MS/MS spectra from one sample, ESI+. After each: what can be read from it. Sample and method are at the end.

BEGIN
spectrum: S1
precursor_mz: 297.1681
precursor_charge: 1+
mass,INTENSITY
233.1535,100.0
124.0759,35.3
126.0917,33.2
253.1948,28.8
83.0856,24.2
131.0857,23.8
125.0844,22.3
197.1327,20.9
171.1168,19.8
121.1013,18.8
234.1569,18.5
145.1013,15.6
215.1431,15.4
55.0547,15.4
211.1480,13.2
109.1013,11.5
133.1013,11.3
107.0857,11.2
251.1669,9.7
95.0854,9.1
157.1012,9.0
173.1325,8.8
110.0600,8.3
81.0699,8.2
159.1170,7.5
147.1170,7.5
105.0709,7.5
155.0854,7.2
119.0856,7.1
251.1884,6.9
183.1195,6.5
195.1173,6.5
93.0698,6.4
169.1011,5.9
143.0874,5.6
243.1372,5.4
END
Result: Ion C16H25O5+, likely [M+H]+ of C16H24O5; structure open. This scan alone may not settle the call. Estimated probability 0.78. RT 200 s.
Peaks:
  55.0547 C4H7+
  81.0699 C6H9+
  83.0856 C6H11+
  93.0698 C7H9+
  95.0854 C7H11+
  105.0709 C8H9+
  107.0857 C8H11+
  109.1013 C8H13+
  119.0856 C9H11+
  121.1013 C9H13+
  131.0857 C10H11+
  133.1013 C10H13+
  145.1013 C11H13+
  147.1170 C11H15+
  155.0854 C12H11+
  157.1012 C12H13+
  159.1170 C12H15+
  169.1011 C13H13+
  171.1168 C13H15+
  173.1325 C13H17+
  195.1173 C15H15+
  197.1327 C15H17+
  215.1431 C15H19O+ (loss of CH6O4)
  233.1535 C15H21O2+ (loss of CH2O2 + H2O)
  243.1372 C16H19O2+ (loss of 3 H2O)

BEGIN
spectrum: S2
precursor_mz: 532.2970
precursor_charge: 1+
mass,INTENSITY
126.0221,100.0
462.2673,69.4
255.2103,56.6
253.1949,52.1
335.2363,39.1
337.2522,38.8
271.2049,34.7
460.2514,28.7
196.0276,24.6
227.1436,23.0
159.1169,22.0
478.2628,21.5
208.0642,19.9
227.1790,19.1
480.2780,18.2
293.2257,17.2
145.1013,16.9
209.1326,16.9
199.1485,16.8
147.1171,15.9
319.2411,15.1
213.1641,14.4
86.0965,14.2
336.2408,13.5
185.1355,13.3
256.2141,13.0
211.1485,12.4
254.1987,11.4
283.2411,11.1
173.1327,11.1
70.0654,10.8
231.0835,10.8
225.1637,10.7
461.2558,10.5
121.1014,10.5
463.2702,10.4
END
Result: Ion C26H46NO8S+, likely [M+H]+ of C26H45NO8S; structure open. Class: Steroids and steroid derivatives. Estimated probability 0.85. RT 195 s.
Peaks:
  70.0654 C4H8N+
  86.0965 C5H12N+
  121.1014 C9H13+
  126.0221 C2H8NO3S+
  145.1013 C11H13+
  147.1171 C11H15+
  159.1169 C12H15+
  173.1327 C13H17+
  185.1355 C11H21S+
  196.0276 C5H10NO5S+
  199.1485 C15H19+
  208.0642 C7H14NO4S+
  209.1326 C16H17+
  211.1485 C16H19+
  213.1641 C16H21+
  225.1637 C17H21+
  227.1436 C16H19O+
  227.1790 C17H23+
  231.0835 C14H15OS+
  253.1949 C19H25+
  255.2103 C19H27+
  271.2049 C19H27O+
  283.2411 C21H31+
  319.2411 C24H31+
  335.2363 C24H31O+
  337.2522 C24H33O+
  460.2514 C26H38NO4S+ (loss of H8O4)
  478.2628 C26H40NO5S+ (loss of 3 H2O)
Structure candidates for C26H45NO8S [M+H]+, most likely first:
  CC(CCC(=O)NCCS(=O)(=O)O)C1CCC2(O)C3C(O)CC4CC(O)CC(O)C4(C)C3CCC12C: 0.06
  CC(CCC(=O)NCCS(=O)(=O)O)C1CCC2C3C(O)C(O)C4CC(O)CCC4(C)C3CC(O)C12C (in silico): 0.05
  CC(CCC(=O)NCCS(=O)(=O)O)C1CCC2C3C(O)CC4C(O)C(O)CCC4(C)C3CC(O)C12C: 0.03
  none of these: 0.86

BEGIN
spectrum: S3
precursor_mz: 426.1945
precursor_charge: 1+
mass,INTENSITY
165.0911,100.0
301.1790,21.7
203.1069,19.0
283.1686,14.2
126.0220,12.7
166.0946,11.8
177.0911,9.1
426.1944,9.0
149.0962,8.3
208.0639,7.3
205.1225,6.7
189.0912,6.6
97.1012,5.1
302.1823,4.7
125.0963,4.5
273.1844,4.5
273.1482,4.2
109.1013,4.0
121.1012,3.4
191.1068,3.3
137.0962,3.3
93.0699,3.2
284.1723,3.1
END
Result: Ion C21H32NO6S+, likely [M+H]+ of C21H31NO6S; structure open. Estimated probability 0.83. RT 201 s.
Peaks:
  97.1012 C7H13+
  109.1013 C8H13+
  125.0963 C8H13O+
  126.0220 C2H8NO3S+
  149.0962 C10H13O+
  165.0911 C10H13O2+
  177.0911 C11H13O2+
  189.0912 C12H13O2+
  203.1069 C13H15O2+
  205.1225 C13H17O2+
  208.0639 C7H14NO4S+
  273.1482 C17H21O3+
  273.1844 C18H25O2+
  283.1686 C19H23O2+
  301.1790 C19H25O3+
  426.1944 precursor

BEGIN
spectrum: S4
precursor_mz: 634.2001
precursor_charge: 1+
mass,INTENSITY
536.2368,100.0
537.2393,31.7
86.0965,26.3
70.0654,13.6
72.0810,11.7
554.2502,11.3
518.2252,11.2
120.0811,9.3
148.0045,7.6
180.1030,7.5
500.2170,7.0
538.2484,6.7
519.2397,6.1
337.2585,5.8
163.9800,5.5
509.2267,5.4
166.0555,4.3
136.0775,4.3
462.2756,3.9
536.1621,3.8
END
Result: Small ions: 120.0811 C8H10N+, 86.0965 C5H12N+, 72.0810 C4H10N+, 70.0654 C4H8N+. Formula: undetermined. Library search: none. RT 197 s.

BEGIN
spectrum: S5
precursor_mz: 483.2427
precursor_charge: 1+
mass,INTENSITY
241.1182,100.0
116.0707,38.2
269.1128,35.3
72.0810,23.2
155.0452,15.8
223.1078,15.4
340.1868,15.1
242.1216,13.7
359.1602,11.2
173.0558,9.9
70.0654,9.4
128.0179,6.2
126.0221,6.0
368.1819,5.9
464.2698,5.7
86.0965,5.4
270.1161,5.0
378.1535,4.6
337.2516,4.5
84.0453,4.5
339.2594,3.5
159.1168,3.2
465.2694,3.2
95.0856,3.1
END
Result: Small ions: 116.0707 C5H10NO2+, 86.0965 C5H12N+, 72.0810 C4H10N+, 70.0654 C4H8N+. Formula: undetermined. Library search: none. RT 198 s.

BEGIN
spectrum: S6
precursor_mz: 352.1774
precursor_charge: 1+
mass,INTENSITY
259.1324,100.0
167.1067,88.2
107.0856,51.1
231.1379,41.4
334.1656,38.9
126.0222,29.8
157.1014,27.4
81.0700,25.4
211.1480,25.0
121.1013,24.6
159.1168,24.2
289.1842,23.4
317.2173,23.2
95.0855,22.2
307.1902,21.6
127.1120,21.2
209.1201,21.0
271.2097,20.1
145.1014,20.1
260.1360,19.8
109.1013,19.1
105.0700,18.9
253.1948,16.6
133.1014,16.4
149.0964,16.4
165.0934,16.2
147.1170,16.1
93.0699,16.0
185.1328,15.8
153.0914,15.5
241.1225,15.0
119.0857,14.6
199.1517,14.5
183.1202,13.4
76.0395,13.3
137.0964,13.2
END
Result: Ion C15H30NO6S+, likely [M+H]+ of C15H29NO6S; structure open. Estimated probability 0.80. RT 197 s.
Peaks:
  76.0395 C2H6NO2+
  81.0700 C6H9+
  93.0699 C7H9+
  95.0855 C7H11+
  105.0700 C8H9+
  107.0856 C8H11+
  109.1013 C8H13+
  119.0857 C9H11+
  121.1013 C9H13+
  126.0222 C2H8NO3S+
  127.1120 C8H15O+
  133.1014 C10H13+
  137.0964 C9H13O+
  145.1014 C11H13+
  147.1170 C11H15+
  149.0964 C10H13O+
  153.0914 C9H13O2+
  157.1014 C12H13+
  159.1168 C12H15+
  165.0934 C7H17O2S+
  167.1067 C10H15O2+
  183.1202 C11H19S+
  185.1328 C14H17+
  199.1517 C12H23S+
  209.1201 C9H21O3S+
Structure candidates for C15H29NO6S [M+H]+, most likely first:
  O=C(O)CCCCCCCCCCCC(=O)NCCS(=O)(=O)O (in silico): 0.16
  none of these: 0.84

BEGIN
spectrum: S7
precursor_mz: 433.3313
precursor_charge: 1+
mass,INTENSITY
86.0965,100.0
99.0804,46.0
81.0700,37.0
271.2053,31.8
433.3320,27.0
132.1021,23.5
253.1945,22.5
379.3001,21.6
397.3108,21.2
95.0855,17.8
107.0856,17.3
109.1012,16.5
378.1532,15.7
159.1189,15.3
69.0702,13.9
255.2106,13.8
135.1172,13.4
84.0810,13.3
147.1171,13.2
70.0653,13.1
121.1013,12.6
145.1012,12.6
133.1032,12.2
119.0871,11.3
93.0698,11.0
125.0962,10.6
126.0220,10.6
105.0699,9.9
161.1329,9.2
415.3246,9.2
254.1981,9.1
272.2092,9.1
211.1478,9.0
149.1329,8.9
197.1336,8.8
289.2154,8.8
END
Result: Losses from the precursor: 2 H2O to 397.3108, 3 H2O to 379.3001. Small ions: 161.1329 C12H17+, 149.1329 C11H17+, 147.1171 C11H15+, 145.1012 C11H13+, 135.1172 C10H15+, 121.1013 C9H13+, 109.1012 C8H13+, 107.0856 C8H11+, 105.0699 C8H9+, 95.0855 C7H11+, 93.0698 C7H9+, 86.0965 C5H12N+, 84.0810 C5H10N+, 81.0700 C6H9+, 70.0653 C4H8N+, 69.0702 C5H9+. Formula: undetermined. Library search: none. RT 201 s.

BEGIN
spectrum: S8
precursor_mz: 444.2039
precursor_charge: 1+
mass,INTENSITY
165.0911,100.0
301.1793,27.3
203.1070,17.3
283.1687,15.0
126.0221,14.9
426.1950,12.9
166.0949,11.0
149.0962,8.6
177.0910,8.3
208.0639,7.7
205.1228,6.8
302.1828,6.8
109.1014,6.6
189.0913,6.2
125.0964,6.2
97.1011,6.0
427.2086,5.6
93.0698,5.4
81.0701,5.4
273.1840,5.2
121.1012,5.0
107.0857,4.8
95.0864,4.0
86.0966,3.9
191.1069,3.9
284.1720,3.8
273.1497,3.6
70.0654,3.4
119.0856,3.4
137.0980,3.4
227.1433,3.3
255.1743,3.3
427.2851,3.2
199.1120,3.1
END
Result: Losses from the precursor: H2O to 426.1950. Small ions: 109.1014 C8H13+, 97.1011 C7H13+, 93.0698 C7H9+, 81.0701 C6H9+. Formula: undetermined. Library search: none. RT 201 s.

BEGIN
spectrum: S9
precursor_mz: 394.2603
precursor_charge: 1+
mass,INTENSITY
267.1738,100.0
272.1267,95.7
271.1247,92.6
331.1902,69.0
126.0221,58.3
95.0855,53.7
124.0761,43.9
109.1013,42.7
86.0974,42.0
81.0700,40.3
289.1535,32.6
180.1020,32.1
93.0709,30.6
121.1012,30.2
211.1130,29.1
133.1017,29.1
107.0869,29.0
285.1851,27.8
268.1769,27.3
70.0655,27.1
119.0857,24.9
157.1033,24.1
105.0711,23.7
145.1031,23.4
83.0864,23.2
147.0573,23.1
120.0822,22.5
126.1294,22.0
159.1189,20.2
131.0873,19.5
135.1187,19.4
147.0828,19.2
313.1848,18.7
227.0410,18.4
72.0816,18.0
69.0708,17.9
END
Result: Best ion formula, uncertain: C22H36NO5+. Estimated probability 0.88. RT 200 s.
Peaks:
  69.0708 C5H9+
  81.0700 C6H9+
  83.0864 C6H11+
  93.0709 C7H9+
  95.0855 C7H11+
  105.0711 C8H9+
  109.1013 C8H13+
  119.0857 C9H11+
  121.1012 C9H13+
  133.1017 C10H13+
  180.1020 C10H14NO2+
  211.1130 C15H15O+
  267.1738 C19H23O+
  285.1851 C19H25O2+
  331.1902 C20H27O4+ (loss of C2H9NO)

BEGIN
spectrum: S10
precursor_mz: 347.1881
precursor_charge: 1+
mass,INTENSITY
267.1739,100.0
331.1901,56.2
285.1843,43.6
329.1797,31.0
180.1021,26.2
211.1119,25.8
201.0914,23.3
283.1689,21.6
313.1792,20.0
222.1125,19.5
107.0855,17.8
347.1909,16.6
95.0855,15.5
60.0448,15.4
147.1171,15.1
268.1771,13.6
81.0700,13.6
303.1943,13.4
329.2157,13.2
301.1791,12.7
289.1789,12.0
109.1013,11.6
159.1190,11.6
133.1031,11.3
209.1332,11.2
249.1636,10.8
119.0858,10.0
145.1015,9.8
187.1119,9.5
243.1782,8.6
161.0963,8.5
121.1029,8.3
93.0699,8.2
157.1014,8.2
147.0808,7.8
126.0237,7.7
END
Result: Best ion formula, uncertain: C20H27O5+. This scan alone may not settle the call. Estimated probability 0.75. RT 199 s.
Peaks:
  81.0700 C6H9+
  93.0699 C7H9+
  95.0855 C7H11+
  107.0855 C8H11+
  109.1013 C8H13+
  119.0858 C9H11+
  145.1015 C11H13+
  147.0808 C10H11O+
  147.1171 C11H15+
  157.1014 C12H13+
  161.0963 C11H13O+
  187.1119 C13H15O+
  201.0914 C13H13O2+
  209.1332 C16H17+
  211.1119 C15H15O+
  249.1636 C19H21+ (loss of CH6O5)
  267.1739 C19H23O+ (loss of CH4O4)
  283.1689 C19H23O2+ (loss of CH2O2 + H2O)
  285.1843 C19H25O2+ (loss of CH2O3)
  289.1789 C18H25O3+ (loss of C2H2O2)
  301.1791 C19H25O3+ (loss of CH2O2)
  303.1943 C19H27O3+ (loss of CO2)

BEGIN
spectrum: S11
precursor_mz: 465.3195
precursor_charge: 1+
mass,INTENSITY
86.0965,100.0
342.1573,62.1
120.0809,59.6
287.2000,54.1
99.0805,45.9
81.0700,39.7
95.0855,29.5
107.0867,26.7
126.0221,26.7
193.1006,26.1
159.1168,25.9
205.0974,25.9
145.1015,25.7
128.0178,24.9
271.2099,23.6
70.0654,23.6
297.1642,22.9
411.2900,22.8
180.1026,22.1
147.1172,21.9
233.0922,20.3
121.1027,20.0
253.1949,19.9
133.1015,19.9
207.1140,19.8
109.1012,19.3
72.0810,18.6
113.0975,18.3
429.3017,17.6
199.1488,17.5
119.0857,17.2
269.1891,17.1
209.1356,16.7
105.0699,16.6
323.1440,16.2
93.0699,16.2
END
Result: Losses from the precursor: 3 H2O to 411.2900. Small ions: 159.1168 C12H15+, 147.1172 C11H15+, 145.1015 C11H13+, 133.1015 C10H13+, 120.0809 C8H10N+, 119.0857 C9H11+, 109.1012 C8H13+, 107.0867 C8H11+, 105.0699 C8H9+, 95.0855 C7H11+, 93.0699 C7H9+, 86.0965 C5H12N+, 81.0700 C6H9+, 72.0810 C4H10N+, 70.0654 C4H8N+. Formula: undetermined. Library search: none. RT 194 s.

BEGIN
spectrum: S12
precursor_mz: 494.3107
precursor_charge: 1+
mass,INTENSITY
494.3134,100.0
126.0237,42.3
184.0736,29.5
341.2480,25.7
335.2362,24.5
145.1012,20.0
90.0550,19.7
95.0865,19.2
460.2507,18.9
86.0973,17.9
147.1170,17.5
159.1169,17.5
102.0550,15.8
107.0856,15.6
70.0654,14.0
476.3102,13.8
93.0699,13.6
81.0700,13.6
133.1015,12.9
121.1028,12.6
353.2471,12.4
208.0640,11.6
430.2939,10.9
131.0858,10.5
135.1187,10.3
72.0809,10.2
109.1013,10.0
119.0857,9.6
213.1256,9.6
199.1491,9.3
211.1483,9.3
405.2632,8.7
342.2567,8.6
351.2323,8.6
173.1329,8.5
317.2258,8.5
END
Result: Losses from the precursor: CH2O2 + H2O to 430.2939. Small ions: 173.1329 C13H17+, 159.1169 C12H15+, 147.1170 C11H15+, 145.1012 C11H13+, 133.1015 C10H13+, 131.0858 C10H11+, 119.0857 C9H11+, 109.1013 C8H13+, 107.0856 C8H11+, 102.0550 C4H8NO2+, 95.0865 C7H11+, 93.0699 C7H9+, 90.0550 C3H8NO2+, 86.0973 C5H12N+, 81.0700 C6H9+, 72.0809 C4H10N+, 70.0654 C4H8N+. Formula: undetermined. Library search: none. RT 197 s.

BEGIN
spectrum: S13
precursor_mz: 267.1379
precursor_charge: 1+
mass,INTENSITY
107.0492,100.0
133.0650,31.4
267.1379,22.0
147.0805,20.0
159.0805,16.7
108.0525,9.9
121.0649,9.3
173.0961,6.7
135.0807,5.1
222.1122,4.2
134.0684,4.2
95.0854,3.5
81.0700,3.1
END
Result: Ion C18H19O2+, likely [M+H]+ of C18H18O2; structure open. Estimated probability 0.77. RT 195 s.
Peaks:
  107.0492 C7H7O+
  121.0649 C8H9O+
  133.0650 C9H9O+
  135.0807 C9H11O+
  147.0805 C10H11O+
  159.0805 C11H11O+
  173.0961 C12H13O+ (loss of C6H6O)
  267.1379 precursor
Structure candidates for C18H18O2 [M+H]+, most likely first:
  4b,5,6,10b,11,12-hexahydrochrysene-2,8-diol, Oc1ccc2c(c1)CCC1c3ccc(O)cc3CCC21: 0.08
  Oc1ccc2c(c1)CCC1(C2)Cc2ccc(O)cc2C1: 0.05
  Oc1ccc2c(c1)CC1(CC2)Cc2ccc(O)cc2C1: 0.04
  none of these: 0.83

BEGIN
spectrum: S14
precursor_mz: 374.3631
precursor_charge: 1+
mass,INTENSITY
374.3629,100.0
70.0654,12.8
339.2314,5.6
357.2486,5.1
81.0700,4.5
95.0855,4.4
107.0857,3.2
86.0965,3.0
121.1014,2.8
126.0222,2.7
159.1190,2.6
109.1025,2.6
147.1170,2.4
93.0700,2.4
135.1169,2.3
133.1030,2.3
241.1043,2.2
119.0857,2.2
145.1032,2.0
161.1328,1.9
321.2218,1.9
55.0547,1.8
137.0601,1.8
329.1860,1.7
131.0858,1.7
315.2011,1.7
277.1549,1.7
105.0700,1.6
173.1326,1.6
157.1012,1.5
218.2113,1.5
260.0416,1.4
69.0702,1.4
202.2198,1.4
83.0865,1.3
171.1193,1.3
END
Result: Small ions: 173.1326 C13H17+, 161.1328 C12H17+, 157.1012 C12H13+, 147.1170 C11H15+, 135.1169 C10H15+, 131.0858 C10H11+, 121.1014 C9H13+, 119.0857 C9H11+, 107.0857 C8H11+, 105.0700 C8H9+, 95.0855 C7H11+, 93.0700 C7H9+, 86.0965 C5H12N+, 83.0865 C6H11+, 81.0700 C6H9+, 70.0654 C4H8N+, 69.0702 C5H9+, 55.0547 C4H7+. Formula: undetermined. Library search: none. RT 195 s.

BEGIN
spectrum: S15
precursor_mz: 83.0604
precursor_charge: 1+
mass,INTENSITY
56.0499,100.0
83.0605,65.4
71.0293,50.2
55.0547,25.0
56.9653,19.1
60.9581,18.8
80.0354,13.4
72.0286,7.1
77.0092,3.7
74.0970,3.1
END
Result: Composition C4H7N2+; not identified further. This scan alone may not settle the call. RT 197 s.

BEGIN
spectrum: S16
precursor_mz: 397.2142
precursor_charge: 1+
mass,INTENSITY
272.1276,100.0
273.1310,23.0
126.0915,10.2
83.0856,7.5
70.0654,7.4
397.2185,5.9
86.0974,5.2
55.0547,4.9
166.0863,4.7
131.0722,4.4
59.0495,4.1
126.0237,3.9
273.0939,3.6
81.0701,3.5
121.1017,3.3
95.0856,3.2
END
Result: Best ion formula, uncertain: C23H29N2O4+. Estimated probability 0.67. RT 198 s.
Peaks:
  55.0547 C4H7+
  59.0495 C3H7O+
  70.0654 C4H8N+
  83.0856 C6H11+
  86.0974 C5H12N+
  126.0915 C7H12NO+
  166.0863 C9H12NO2+
  272.1276 C16H18NO3+

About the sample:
Organism or sample type: Mus musculus
Instrument: Q-Exactive
Preparation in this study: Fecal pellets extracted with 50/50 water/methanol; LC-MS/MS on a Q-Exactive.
Time: collection 17
Latitude and longitude as deposited: 32.84 N, 117.26 W
Extract: 50/50 water/methanol
Dose: 8 weeks
Cage: 4
Setting: On counter
Material: feces
Medium: high-fat diet
Genotype: LDLR knockout
Treatment: room air control
Title: Mouse Fecal Metabolites
Tags: Mouse, Fecal, Feces
